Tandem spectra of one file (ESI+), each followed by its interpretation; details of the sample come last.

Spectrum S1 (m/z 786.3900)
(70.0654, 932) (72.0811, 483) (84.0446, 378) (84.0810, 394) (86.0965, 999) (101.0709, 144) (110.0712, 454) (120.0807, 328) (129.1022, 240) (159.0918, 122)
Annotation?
Low-mass fragments fit 159.0918 C10H11N2+, 129.1022 C6H13N2O+, 120.0807 C8H10N+, 110.0712 C5H8N3+, 101.0709 C4H9N2O+, 86.0965 C5H12N+, 84.0810 C5H10N+, 84.0446 C4H6NO+, 72.0811 C4H10N+, 70.0654 C4H8N+. Often a marker: 120.0807 (phenylalanine immonium), 110.0712 (histidine immonium), 86.0965 (leucine or isoleucine immonium); isomers are possible. No confident formula. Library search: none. Observed at 4.7 min.

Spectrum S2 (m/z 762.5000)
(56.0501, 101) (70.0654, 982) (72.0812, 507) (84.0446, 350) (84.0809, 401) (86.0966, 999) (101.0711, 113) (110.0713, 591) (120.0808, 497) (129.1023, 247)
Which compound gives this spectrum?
Low-mass fragments fit 129.1023 C6H13N2O+, 120.0808 C8H10N+, 110.0713 C5H8N3+, 101.0711 C4H9N2O+, 86.0966 C5H12N+, 84.0809 C5H10N+, 84.0446 C4H6NO+, 72.0812 C4H10N+, 70.0654 C4H8N+, 56.0501 C3H6N+. Often a marker: 120.0808 (phenylalanine immonium), 110.0713 (histidine immonium), 86.0966 (leucine or isoleucine immonium); isomers are possible. No confident formula. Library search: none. Observed at 12.0 min.

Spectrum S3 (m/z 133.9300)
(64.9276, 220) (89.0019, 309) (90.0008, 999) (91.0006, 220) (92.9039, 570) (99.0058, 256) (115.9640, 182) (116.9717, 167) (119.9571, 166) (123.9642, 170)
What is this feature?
Reads as inorganic or metal-containing ion. Estimated probability 0.80. Observed at 8.1 min.

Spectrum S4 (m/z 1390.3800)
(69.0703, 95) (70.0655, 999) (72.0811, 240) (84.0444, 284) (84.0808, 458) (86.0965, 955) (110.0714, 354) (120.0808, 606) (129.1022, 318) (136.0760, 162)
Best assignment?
Low-mass fragments fit 136.0760 C8H10NO+, 129.1022 C6H13N2O+, 120.0808 C8H10N+, 110.0714 C5H8N3+, 86.0965 C5H12N+, 84.0808 C5H10N+, 84.0444 C4H6NO+, 72.0811 C4H10N+, 70.0655 C4H8N+, 69.0703 C5H9+. Often a marker: 136.0760 (tyrosine immonium), 120.0808 (phenylalanine immonium), 110.0714 (histidine immonium); isomers are possible. No confident formula. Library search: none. Observed at 4.6 min.

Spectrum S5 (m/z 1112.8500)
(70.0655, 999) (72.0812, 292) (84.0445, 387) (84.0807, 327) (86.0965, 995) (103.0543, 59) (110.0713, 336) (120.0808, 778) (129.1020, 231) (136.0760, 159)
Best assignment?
Low-mass fragments fit 136.0760 C8H10NO+, 120.0808 C8H10N+, 110.0713 C5H8N3+, 103.0543 C8H7+, 86.0965 C5H12N+, 84.0807 C5H10N+, 84.0445 C4H6NO+, 72.0812 C4H10N+, 70.0655 C4H8N+. Often a marker: 136.0760 (tyrosine immonium), 120.0808 (phenylalanine immonium), 110.0713 (histidine immonium); isomers are possible. No confident formula. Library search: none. Observed at 4.6 min.

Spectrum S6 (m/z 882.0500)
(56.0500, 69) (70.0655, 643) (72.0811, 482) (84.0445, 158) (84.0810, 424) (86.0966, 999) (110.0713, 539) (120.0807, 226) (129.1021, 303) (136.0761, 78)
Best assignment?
Low-mass fragments fit 136.0761 C8H10NO+, 120.0807 C8H10N+, 110.0713 C5H8N3+, 86.0966 C5H12N+, 84.0810 C5H10N+, 84.0445 C4H6NO+, 72.0811 C4H10N+, 70.0655 C4H8N+, 56.0500 C3H6N+. Often a marker: 120.0807 (phenylalanine immonium), 110.0713 (histidine immonium), 86.0966 (leucine or isoleucine immonium); isomers are possible. No confident formula. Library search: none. Observed at 5.4 min.

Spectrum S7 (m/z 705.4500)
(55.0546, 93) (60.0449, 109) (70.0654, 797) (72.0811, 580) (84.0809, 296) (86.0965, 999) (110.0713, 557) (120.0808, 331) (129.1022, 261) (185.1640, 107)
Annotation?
Low-mass fragments fit 129.1022 C6H13N2O+, 120.0808 C8H10N+, 110.0713 C5H8N3+, 86.0965 C5H12N+, 84.0809 C5H10N+, 72.0811 C4H10N+, 70.0654 C4H8N+, 60.0449 C2H6NO+, 55.0546 C4H7+. Often a marker: 120.0808 (phenylalanine immonium), 110.0713 (histidine immonium), 86.0965 (leucine or isoleucine immonium); isomers are possible. No confident formula. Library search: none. Observed at 4.5 min.

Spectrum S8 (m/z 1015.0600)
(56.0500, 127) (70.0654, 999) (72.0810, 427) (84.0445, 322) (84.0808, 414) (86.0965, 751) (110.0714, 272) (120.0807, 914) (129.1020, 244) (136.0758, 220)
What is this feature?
Low-mass fragments fit 136.0758 C8H10NO+, 120.0807 C8H10N+, 110.0714 C5H8N3+, 86.0965 C5H12N+, 84.0808 C5H10N+, 84.0445 C4H6NO+, 72.0810 C4H10N+, 70.0654 C4H8N+, 56.0500 C3H6N+. Often a marker: 136.0758 (tyrosine immonium), 120.0807 (phenylalanine immonium), 110.0714 (histidine immonium); isomers are possible. No confident formula. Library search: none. Observed at 4.6 min.

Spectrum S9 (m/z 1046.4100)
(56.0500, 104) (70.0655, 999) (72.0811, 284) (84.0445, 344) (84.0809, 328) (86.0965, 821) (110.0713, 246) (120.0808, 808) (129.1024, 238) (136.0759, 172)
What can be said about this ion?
Low-mass fragments fit 136.0759 C8H10NO+, 129.1024 C6H13N2O+, 120.0808 C8H10N+, 110.0713 C5H8N3+, 86.0965 C5H12N+, 84.0809 C5H10N+, 84.0445 C4H6NO+, 72.0811 C4H10N+, 70.0655 C4H8N+, 56.0500 C3H6N+. Often a marker: 136.0759 (tyrosine immonium), 120.0808 (phenylalanine immonium), 110.0713 (histidine immonium); isomers are possible. No confident formula. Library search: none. Observed at 4.6 min.

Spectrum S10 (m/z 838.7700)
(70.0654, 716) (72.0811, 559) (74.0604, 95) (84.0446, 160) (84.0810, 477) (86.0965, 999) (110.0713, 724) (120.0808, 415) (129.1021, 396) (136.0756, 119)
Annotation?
Low-mass fragments fit 120.0808 C8H10N+, 110.0713 C5H8N3+, 86.0965 C5H12N+, 84.0810 C5H10N+, 84.0446 C4H6NO+, 74.0604 C3H8NO+, 72.0811 C4H10N+, 70.0654 C4H8N+. Often a marker: 120.0808 (phenylalanine immonium), 110.0713 (histidine immonium), 86.0965 (leucine or isoleucine immonium); isomers are possible. No confident formula. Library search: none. Observed at 4.5 min.

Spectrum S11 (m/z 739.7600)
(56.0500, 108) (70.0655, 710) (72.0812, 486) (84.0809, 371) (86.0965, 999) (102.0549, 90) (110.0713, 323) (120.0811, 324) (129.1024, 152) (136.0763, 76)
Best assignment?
Low-mass fragments fit 136.0763 C8H10NO+, 129.1024 C6H13N2O+, 120.0811 C8H10N+, 110.0713 C5H8N3+, 102.0549 C4H8NO2+, 86.0965 C5H12N+, 84.0809 C5H10N+, 72.0812 C4H10N+, 70.0655 C4H8N+, 56.0500 C3H6N+. Often a marker: 120.0811 (phenylalanine immonium), 110.0713 (histidine immonium), 86.0965 (leucine or isoleucine immonium); isomers are possible. No confident formula. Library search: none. Observed at 4.7 min.

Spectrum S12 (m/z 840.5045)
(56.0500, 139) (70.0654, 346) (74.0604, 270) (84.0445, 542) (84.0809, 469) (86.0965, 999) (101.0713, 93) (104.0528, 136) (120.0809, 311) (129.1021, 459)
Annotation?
Low-mass fragments fit 120.0809 C8H10N+, 101.0713 C4H9N2O+, 86.0965 C5H12N+, 84.0809 C5H10N+, 84.0445 C4H6NO+, 74.0604 C3H8NO+, 70.0654 C4H8N+, 56.0500 C3H6N+. Often a marker: 120.0809 (phenylalanine immonium), 86.0965 (leucine or isoleucine immonium), 84.0809 (lysine or pipecolate immonium); isomers are possible. No confident formula. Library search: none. Observed at 4.2 min.

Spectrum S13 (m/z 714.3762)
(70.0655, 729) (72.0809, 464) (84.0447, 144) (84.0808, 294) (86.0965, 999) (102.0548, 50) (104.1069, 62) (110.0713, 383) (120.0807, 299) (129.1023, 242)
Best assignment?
Low-mass fragments fit 129.1023 C6H13N2O+, 120.0807 C8H10N+, 110.0713 C5H8N3+, 104.1069 C5H14NO+, 102.0548 C4H8NO2+, 86.0965 C5H12N+, 84.0808 C5H10N+, 84.0447 C4H6NO+, 72.0809 C4H10N+, 70.0655 C4H8N+. Often a marker: 120.0807 (phenylalanine immonium), 110.0713 (histidine immonium), 86.0965 (leucine or isoleucine immonium); isomers are possible. Candidate ion formulas, none certain: C29H56N5O15+ (score 0.12, explains 94%). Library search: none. Observed at 6.0 min.

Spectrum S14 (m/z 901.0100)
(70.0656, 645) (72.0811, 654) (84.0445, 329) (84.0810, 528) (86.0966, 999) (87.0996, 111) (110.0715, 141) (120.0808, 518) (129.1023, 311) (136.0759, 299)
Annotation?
Low-mass fragments fit 136.0759 C8H10NO+, 129.1023 C6H13N2O+, 120.0808 C8H10N+, 86.0966 C5H12N+, 84.0810 C5H10N+, 84.0445 C4H6NO+, 72.0811 C4H10N+, 70.0656 C4H8N+. Often a marker: 136.0759 (tyrosine immonium), 120.0808 (phenylalanine immonium), 86.0966 (leucine or isoleucine immonium); isomers are possible. No confident formula. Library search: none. Observed at 5.0 min.

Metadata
Organism or sample type: Mus musculus
Mass spectrometer: Q Exactive
Preparation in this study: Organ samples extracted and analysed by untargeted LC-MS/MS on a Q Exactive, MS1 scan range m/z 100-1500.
Material: blood
Sex: female
Dataset: ABX 3D Mouse Plates 22-28
Tags: 3DMouse
